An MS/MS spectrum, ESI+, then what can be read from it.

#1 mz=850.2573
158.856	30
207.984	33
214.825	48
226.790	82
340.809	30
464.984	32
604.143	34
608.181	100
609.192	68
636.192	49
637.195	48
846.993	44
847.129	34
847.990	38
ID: Reads as siloxane background ion. A better scan would help confirm this. Retention 11.9 min.

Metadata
Organism: Cyanobacteria
MS platform: maXis
Preparation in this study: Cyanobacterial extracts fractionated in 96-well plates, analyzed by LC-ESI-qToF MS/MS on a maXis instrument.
This injection: method: LC-ESI-qToF MS/MS, maXis
Data set: Cyanobacteria
Repository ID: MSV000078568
